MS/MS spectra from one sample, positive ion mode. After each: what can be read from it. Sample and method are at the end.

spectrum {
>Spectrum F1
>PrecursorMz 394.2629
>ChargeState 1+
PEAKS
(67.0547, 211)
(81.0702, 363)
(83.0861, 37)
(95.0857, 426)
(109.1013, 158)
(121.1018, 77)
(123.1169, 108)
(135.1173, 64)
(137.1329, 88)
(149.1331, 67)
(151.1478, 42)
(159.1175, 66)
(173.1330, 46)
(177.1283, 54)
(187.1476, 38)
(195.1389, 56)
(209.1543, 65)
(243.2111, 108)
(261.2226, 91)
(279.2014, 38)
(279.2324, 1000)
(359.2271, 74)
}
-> Ion C19H40NO5S+, likely [M+NH4]+ of C19H36O5S; structure open. Eluted at 9.9 min.
Assigned peaks: m/z 67.0547 C5H7+ | m/z 81.0702 C6H9+ | m/z 95.0857 C7H11+ | m/z 109.1013 C8H13+ | m/z 121.1018 C9H13+ | m/z 123.1169 C9H15+ | m/z 135.1173 C10H15+ | m/z 137.1329 C10H17+ | m/z 149.1331 C11H17+ | m/z 151.1478 C11H19+ | m/z 159.1175 C12H15+ | m/z 173.1330 C13H17+ | m/z 177.1283 C12H17O+ | m/z 195.1389 C12H19O2+ | m/z 209.1543 C13H21O2+ | m/z 243.2111 C18H27+ | m/z 261.2226 C18H29O+ | m/z 279.2324 C18H31O2+

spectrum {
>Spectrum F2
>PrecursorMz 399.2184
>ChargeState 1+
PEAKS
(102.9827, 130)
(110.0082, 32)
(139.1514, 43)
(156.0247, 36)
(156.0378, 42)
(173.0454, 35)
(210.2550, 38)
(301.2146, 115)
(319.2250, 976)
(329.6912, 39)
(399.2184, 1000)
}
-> Tentative composition C19H36NaO5S+. Eluted at 9.9 min.
Assigned peaks: m/z 102.9827 CH4NaO2S+ | m/z 319.2250 C18H32NaO3+ | m/z 399.2184 C19H36NaO5S+ (precursor)

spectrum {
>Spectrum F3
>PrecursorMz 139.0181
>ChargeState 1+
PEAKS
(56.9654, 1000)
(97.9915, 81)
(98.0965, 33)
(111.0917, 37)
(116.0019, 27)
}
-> Reads as calcium adduct ion (CaC4H7N2O+). This scan alone may not settle the call. Eluted at 10.1 min.

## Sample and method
Source: Blautia obeum
Acquired on: Q Exactive
Preparation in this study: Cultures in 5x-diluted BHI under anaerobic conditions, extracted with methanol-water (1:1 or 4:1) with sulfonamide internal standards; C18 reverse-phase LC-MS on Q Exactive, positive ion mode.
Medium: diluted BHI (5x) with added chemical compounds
Extract: methanol-water (4:1)
Method: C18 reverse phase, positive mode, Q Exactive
Setting: anaerobic culture
Time: 120 h
Project: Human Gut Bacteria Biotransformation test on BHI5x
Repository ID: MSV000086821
